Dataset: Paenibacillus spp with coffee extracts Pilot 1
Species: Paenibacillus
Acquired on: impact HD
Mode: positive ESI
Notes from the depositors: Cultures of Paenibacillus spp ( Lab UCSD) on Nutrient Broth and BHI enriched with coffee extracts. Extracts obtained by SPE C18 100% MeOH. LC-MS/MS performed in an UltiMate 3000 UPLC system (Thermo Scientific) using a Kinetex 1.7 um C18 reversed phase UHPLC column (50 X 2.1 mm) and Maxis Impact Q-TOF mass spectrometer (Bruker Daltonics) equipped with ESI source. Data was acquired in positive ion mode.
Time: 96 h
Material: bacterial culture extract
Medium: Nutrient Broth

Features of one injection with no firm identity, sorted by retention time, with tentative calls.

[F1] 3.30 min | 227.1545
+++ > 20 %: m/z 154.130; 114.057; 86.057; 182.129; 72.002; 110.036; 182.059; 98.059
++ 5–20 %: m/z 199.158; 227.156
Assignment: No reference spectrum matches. Formula: undetermined. Precursor loses CO to 199.158.

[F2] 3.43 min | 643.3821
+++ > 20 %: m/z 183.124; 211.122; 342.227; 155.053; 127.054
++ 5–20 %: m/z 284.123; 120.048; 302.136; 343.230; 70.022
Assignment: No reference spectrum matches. Formula: undetermined. By mass alone: 127.054 C10H7+.

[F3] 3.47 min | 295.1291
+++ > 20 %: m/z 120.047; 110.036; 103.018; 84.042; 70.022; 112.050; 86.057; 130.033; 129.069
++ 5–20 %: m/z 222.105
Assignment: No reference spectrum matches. Formula: undetermined. By mass alone: 112.050 C4H6N3O+.

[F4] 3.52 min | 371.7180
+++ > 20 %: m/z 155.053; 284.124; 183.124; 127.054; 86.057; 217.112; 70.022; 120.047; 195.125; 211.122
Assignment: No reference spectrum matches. Formula: undetermined. By mass alone: 127.054 C10H7+.

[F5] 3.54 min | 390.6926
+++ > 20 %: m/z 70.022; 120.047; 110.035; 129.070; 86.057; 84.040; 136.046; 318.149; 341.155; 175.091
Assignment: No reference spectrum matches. Formula: undetermined.

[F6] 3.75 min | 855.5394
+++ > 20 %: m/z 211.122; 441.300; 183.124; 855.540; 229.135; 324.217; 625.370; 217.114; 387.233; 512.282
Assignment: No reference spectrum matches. Formula: undetermined.

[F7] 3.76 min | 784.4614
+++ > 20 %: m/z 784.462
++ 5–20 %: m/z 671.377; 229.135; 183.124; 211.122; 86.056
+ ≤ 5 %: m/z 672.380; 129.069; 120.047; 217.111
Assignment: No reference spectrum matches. Formula: undetermined.

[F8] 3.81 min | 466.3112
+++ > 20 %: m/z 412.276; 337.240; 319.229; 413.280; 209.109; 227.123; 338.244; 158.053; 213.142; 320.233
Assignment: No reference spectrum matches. Formula: undetermined.

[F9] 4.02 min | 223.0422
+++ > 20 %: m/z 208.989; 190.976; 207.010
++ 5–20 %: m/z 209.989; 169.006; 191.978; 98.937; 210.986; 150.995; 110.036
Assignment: Reads as inorganic or metal-containing ion. A better scan would help confirm this. (p = 0.67)

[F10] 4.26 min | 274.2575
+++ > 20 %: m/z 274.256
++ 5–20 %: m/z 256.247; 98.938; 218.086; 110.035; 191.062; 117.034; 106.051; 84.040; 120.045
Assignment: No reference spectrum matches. Formula: undetermined. Precursor loses H2O to 256.247.

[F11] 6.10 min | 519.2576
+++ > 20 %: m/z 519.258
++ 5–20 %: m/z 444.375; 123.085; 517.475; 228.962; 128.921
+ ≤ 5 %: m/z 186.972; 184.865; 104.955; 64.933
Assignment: Best ion formula, uncertain: C27H34F3N4O3+. A better scan would help confirm this.

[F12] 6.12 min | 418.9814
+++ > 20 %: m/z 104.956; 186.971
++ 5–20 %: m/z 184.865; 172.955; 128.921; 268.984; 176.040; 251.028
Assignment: Reads as inorganic or metal-containing ion. (p = 0.80)

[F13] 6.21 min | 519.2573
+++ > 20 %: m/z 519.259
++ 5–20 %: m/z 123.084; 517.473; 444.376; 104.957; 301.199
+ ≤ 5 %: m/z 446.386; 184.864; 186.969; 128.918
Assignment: Best ion formula, uncertain: C27H34F3N4O3+. A better scan would help confirm this.

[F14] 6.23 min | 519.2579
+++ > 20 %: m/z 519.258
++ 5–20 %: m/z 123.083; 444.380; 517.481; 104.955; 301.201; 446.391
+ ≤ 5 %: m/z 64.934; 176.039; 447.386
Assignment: Best ion formula, uncertain: C27H34F3N4O3+. A better scan would help confirm this.

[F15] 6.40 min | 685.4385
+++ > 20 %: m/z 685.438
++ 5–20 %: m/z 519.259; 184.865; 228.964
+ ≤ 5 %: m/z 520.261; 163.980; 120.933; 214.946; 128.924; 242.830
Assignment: Best ion formula, uncertain: C42H63NaO4P+. Another ion of the same compound would help confirm this.

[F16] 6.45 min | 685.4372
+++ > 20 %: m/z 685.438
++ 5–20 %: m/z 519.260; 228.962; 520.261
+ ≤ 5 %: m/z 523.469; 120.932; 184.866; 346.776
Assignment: Ion formula C42H63NaO4P+; adduct and structure open. Another ion of the same compound would help confirm this.

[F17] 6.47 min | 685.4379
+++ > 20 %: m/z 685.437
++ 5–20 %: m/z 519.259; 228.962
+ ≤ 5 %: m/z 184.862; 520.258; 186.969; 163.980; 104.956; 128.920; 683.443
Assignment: Ion formula C42H63NaO4P+; adduct and structure open. Another ion of the same compound would help confirm this.

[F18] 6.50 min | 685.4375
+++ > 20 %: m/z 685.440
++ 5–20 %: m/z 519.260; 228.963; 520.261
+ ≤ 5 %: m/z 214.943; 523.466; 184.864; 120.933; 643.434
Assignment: Ion formula C42H63NaO4P+; adduct and structure open. Another ion of the same compound would help confirm this.

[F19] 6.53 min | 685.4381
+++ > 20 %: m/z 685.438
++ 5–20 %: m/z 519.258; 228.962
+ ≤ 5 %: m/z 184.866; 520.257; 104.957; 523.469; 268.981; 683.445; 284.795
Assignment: Best ion formula, uncertain: C42H63NaO4P+. Another ion of the same compound would help confirm this.

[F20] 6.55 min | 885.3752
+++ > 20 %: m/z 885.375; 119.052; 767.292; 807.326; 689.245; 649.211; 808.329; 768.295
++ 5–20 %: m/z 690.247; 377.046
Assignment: Best ion formula, uncertain: C42H61O20+. Another ion of the same compound would help confirm this.

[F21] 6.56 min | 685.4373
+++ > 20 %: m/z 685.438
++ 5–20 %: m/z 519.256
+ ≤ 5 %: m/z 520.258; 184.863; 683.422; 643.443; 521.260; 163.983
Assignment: Best ion formula, uncertain: C42H63NaO4P+. Another ion of the same compound would help confirm this.

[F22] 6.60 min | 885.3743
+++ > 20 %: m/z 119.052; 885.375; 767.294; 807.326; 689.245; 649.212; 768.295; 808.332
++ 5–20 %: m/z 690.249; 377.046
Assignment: Best ion formula, uncertain: C42H61O20+. Another ion of the same compound would help confirm this. (p = 0.67).
Assigned peaks: 649.212: C31H37O15+; 807.326: C36H55O20+ (C6H6 lost); 808.332: C36H56O20+•; 885.375: C42H61O20+ (precursor)

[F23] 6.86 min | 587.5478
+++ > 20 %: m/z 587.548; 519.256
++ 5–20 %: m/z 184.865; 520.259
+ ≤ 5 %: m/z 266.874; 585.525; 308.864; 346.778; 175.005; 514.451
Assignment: Reads as inorganic or metal-containing ion. A better scan would help confirm this. (p = 0.78)

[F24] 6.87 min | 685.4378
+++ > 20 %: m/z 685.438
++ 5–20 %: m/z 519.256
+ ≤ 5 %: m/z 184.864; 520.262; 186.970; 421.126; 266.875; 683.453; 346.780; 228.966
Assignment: Best ion formula, uncertain: C42H63NaO4P+. Another ion of the same compound would help confirm this.

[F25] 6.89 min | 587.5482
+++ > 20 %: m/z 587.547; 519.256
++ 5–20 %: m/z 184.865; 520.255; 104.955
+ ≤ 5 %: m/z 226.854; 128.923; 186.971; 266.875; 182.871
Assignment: Reads as inorganic or metal-containing ion. A better scan would help confirm this. (p = 0.78)

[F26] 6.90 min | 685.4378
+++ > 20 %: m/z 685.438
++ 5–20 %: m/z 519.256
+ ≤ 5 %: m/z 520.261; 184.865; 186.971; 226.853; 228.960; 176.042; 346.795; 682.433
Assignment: Best ion formula, uncertain: C42H63NaO4P+. Another ion of the same compound would help confirm this.

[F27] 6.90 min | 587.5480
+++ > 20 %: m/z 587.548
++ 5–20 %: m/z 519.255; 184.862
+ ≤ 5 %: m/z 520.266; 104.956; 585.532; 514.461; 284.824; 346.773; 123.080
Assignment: Reads as inorganic or metal-containing ion. A better scan would help confirm this. (p = 0.78)

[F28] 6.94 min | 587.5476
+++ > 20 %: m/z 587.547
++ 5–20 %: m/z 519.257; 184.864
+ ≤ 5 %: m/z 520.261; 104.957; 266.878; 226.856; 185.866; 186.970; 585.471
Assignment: Reads as inorganic or metal-containing ion. A better scan would help confirm this. (p = 0.78)

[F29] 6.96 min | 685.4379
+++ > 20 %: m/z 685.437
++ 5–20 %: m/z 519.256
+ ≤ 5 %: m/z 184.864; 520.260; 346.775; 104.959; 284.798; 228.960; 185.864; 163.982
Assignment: Ion formula C42H63NaO4P+; adduct and structure open. Another ion of the same compound would help confirm this.

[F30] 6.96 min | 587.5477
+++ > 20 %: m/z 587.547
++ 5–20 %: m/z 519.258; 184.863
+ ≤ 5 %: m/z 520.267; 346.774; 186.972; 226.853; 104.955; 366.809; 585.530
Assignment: Reads as inorganic or metal-containing ion. A better scan would help confirm this. (p = 0.78)

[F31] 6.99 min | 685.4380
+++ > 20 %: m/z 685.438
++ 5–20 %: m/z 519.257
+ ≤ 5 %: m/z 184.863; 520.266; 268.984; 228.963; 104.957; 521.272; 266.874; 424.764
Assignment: Best ion formula, uncertain: C42H63NaO4P+. Another ion of the same compound would help confirm this.

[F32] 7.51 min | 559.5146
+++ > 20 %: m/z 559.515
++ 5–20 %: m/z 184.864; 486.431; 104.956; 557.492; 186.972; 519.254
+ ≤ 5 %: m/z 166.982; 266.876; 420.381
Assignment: Reads as inorganic or metal-containing ion. A better scan would help confirm this. (p = 0.78)

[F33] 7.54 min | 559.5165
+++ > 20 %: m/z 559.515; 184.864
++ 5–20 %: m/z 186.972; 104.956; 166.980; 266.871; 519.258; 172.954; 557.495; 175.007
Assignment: Reads as inorganic or metal-containing ion. (p = 0.80)

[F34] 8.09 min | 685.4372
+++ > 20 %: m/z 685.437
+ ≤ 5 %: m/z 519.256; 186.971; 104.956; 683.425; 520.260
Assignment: Best ion formula, uncertain: C42H63NaO4P+. Another ion of the same compound would help confirm this.
